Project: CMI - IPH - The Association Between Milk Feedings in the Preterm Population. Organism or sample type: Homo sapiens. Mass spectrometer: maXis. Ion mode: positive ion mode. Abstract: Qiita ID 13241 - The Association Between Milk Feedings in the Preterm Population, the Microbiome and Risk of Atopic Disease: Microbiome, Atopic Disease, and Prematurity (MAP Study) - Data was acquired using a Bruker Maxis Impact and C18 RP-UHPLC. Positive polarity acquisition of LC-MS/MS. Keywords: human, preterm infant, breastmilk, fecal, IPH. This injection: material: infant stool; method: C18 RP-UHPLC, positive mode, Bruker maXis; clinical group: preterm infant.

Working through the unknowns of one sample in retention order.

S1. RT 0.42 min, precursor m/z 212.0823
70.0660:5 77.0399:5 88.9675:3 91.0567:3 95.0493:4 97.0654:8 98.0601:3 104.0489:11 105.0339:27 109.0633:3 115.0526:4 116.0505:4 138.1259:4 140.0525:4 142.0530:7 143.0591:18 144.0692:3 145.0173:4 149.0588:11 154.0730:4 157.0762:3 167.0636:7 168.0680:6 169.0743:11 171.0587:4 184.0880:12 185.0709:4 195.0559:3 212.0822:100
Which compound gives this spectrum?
Tentatively Milrinone, Cc1nc(O)c(C#N)cc1-c1ccncc1 (C12H9N3O, [M+H]+). Confidence 0.68.
Annotated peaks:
212.0822 C12H10N3O+ (precursor)
195.0559 C12H7N2O+
185.0709 C11H9N2O+
184.0880 C11H10N3+
157.0762 C10H9N2+
143.0591 C9H7N2+
116.0505 C8H6N+
105.0339 C7H5O+
104.0489 C7H6N+
95.0493 C6H7O+
77.0399 C6H5+
Possible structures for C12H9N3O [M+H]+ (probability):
Milrinone, Cc1nc(O)c(C#N)cc1-c1ccncc1: 0.68
7-methyl-2-phenyl-[1,3]oxazolo[5,4-d]pyrimidine, Cc1ncnc2oc(-c3ccccc3)nc12: 0.03
none of these: 0.29

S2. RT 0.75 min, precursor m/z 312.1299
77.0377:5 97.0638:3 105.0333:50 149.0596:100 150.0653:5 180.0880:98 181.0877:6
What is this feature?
Tentatively N2,N2-Dimethylguanosine, CN(C)c1nc2c(ncn2C2OC(CO)C(O)C2O)c(=O)[nH]1 or a related isomer (C12H17N5O5, [M+H]+). Confidence 0.53.
Annotated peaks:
149.0596 C9H9O2+
105.0333 C7H5O+
77.0377 C6H5+
Possible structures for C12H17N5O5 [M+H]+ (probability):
N2,N2-Dimethylguanosine, CN(C)c1nc2c(ncn2C2OC(CO)C(O)C2O)c(=O)[nH]1: 0.46
none of these: 0.54

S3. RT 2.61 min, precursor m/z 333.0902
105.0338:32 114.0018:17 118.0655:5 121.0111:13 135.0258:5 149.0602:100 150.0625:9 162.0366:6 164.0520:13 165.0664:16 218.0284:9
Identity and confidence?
Ion formula probably C16H17N2O4S+. Another ion of the same compound would help confirm this. Confidence 0.86.
Annotated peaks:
218.0284 C11H8NO2S+
165.0664 C8H9N2O2+
162.0366 C9H8NS+
149.0602 C9H9O2+
135.0258 C8H7S+
121.0111 C7H5S+
118.0655 C8H8N+
114.0018 C4H4NOS+
105.0338 C7H5O+

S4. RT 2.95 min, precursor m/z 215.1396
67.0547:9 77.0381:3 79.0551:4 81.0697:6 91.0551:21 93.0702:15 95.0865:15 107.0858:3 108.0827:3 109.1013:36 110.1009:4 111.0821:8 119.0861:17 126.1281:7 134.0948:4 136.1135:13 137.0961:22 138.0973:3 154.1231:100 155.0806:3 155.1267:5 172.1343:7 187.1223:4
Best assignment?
Ion formula probably C10H19N2O3+. Confidence 0.63.
Annotated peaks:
172.1343 C9H18NO2+
154.1231 C9H16NO+
137.0961 C9H13O+
136.1135 C9H14N+
126.1281 C8H16N+
119.0861 C9H11+
111.0821 C7H11O+
109.1013 C8H13+
95.0865 C7H11+
93.0702 C7H9+
91.0551 C7H7+
81.0697 C6H9+
79.0551 C6H7+
67.0547 C5H7+
Possible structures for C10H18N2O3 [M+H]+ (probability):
2-[1-[(carbamoylamino)methyl]cyclohexyl]acetic acid, NC(=O)NCC1(CC(=O)O)CCCCC1: 0.23
none of these: 0.77

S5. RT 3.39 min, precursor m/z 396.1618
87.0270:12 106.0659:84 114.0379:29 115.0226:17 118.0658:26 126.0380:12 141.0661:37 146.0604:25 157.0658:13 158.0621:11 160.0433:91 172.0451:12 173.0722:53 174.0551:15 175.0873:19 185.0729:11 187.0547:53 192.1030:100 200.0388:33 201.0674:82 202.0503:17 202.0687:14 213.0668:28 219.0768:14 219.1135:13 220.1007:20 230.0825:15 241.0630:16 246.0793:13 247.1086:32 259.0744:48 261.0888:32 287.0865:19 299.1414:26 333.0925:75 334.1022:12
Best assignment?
Likely formula C18H25N3O5S ([M+H]+, ion C18H26N3O5S+). Class: Carboxylic acids and derivatives. Confidence 0.88.
Annotated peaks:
333.0925 C16H17N2O4S+
287.0865 C15H15N2O2S+
247.1086 C13H15N2O3+
241.0630 C10H13N2O3S+
220.1007 C9H18NO3S+
219.1135 C12H15N2O2+
219.0768 C11H11N2O3+
213.0668 C12H9N2O2+
201.0674 C11H9N2O2+
200.0388 C8H10NO3S+
192.1030 C11H14NO2+
175.0873 C10H11N2O+
174.0551 C10H8NO2+
173.0722 C10H9N2O+
172.0451 C7H10NO2S+
160.0433 C6H10NO2S+
157.0658 C11H9O+
146.0604 C9H8NO+
141.0661 C6H9N2O2+
126.0380 C6H8NS+
118.0658 C8H8N+
115.0226 C5H7OS+
114.0379 C5H8NS+
106.0659 C7H8N+
87.0270 C4H7S+
Possible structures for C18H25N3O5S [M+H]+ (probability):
CCOC(=O)C(NC(=O)C(N)c1ccccc1)C1NC(C(=O)O)C(C)(C)S1 (in silico): 0.21
none of these: 0.79

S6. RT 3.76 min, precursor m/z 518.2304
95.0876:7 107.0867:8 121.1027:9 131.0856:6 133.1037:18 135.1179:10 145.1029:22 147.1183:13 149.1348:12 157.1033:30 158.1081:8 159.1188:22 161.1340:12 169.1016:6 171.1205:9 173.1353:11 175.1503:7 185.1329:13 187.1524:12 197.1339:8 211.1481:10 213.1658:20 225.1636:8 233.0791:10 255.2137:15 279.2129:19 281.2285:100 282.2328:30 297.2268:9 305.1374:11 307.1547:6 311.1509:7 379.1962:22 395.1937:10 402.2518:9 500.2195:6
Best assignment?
Ion formula probably C24H40NO7S2+. Confidence 0.50.
Annotated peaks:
500.2195 C24H38NO6S2+
297.2268 C18H33OS+
233.0791 C13H13O4+
225.1636 C17H21+
211.1481 C16H19+
197.1339 C15H17+
187.1524 C11H23S+
185.1329 C14H17+
173.1353 C10H21S+
171.1205 C10H19S+
169.1016 C13H13+
161.1340 C12H17+
159.1188 C12H15+
149.1348 C11H17+
147.1183 C11H15+
145.1029 C11H13+
135.1179 C10H15+
133.1037 C7H17S+
131.0856 C10H11+
121.1027 C9H13+
107.0867 C8H11+
95.0876 C7H11+

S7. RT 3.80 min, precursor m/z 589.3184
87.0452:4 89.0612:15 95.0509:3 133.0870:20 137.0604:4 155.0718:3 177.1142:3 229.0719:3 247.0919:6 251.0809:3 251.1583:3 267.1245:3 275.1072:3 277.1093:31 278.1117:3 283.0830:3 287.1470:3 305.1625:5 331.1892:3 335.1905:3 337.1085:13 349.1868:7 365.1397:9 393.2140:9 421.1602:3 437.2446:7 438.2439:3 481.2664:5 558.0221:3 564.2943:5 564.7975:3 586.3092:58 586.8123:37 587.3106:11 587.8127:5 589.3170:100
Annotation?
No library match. No confident formula. Small ions: 89.0612 C4H9O2+, 87.0452 C4H7O2+.

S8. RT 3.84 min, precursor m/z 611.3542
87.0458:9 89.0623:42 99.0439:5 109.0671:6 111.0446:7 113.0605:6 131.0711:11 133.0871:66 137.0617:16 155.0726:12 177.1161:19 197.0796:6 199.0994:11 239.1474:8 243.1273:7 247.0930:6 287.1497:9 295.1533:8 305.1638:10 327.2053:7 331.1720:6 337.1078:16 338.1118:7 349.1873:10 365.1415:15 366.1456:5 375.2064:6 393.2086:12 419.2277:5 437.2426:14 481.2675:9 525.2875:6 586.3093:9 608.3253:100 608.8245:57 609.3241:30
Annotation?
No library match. No confident formula. Small ions: 109.0671 C7H9O+, 87.0458 C4H7O2+.

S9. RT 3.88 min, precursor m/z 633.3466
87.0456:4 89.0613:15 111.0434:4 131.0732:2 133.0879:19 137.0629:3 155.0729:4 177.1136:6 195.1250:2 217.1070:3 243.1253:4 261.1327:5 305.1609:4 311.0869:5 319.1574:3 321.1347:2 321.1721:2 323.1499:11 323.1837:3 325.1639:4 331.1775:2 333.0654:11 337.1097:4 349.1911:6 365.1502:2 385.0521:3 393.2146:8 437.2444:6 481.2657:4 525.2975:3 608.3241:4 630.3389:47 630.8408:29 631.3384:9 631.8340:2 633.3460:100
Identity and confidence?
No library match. No confident formula. Small ions: 89.0613 C4H9O2+, 87.0456 C4H7O2+.

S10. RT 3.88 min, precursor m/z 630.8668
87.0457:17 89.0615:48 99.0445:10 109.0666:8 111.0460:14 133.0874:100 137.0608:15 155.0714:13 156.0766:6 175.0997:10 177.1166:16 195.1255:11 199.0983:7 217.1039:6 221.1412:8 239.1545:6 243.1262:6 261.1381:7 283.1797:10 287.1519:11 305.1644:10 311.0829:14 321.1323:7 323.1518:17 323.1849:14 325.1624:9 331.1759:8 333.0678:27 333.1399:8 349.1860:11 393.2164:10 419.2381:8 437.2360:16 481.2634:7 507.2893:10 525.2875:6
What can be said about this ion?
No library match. No confident formula. Small ions: 89.0615 C4H9O2+, 87.0457 C4H7O2+.

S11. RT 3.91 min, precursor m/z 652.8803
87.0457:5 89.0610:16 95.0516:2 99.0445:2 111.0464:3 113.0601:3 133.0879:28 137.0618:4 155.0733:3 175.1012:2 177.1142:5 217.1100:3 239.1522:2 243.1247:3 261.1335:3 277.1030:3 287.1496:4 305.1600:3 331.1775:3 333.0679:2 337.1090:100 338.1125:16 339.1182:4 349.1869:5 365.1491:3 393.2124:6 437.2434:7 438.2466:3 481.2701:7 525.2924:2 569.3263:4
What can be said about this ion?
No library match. No confident formula. Small ions: 89.0610 C4H9O2+, 87.0457 C4H7O2+.

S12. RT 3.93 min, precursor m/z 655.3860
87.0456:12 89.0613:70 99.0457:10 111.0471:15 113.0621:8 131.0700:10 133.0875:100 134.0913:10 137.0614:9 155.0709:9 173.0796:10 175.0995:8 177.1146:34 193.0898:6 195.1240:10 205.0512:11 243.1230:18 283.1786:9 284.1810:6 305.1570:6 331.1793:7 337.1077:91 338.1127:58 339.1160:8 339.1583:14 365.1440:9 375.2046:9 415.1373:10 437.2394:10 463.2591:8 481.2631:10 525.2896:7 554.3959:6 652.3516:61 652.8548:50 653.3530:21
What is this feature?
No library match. No confident formula. Small ions: 89.0613 C4H9O2+, 87.0456 C4H7O2+.

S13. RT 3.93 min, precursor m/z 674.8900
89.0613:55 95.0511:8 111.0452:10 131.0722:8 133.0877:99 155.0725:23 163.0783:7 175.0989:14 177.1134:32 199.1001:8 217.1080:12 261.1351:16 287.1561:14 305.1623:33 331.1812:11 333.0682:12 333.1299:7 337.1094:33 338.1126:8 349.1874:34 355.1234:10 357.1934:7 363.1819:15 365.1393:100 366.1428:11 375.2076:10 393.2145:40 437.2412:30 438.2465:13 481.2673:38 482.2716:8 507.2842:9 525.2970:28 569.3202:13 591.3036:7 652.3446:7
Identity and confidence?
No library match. No confident formula. Small ions: 95.0511 C6H7O+, 89.0613 C4H9O2+.

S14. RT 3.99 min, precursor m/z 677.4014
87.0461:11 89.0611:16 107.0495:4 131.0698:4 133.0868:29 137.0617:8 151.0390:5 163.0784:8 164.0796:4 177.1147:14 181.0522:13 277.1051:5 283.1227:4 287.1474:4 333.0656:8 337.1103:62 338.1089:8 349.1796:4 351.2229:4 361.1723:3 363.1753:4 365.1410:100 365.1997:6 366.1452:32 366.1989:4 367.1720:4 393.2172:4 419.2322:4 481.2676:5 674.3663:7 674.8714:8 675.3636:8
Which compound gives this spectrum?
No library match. No confident formula. Small ions: 89.0611 C4H9O2+, 87.0461 C4H7O2+.

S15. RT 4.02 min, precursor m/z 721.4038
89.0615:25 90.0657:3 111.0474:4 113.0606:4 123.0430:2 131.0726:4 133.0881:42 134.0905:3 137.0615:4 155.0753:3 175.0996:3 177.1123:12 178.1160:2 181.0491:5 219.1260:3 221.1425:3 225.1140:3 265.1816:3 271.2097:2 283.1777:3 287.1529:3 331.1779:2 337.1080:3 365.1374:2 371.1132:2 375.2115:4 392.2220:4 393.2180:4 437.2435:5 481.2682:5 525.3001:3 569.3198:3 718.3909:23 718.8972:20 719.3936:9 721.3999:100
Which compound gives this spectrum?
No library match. No confident formula. Small ions: 89.0615 C4H9O2+.

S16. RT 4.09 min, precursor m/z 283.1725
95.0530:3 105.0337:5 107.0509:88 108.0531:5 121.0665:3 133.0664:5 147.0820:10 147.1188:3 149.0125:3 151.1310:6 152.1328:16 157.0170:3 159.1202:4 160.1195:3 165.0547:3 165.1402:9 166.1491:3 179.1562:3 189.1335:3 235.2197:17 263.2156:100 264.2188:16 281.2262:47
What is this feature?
Ion formula C19H23O2+; adduct and structure open. This scan alone may not settle the call. Much of the strong signal is not assigned to this ion.
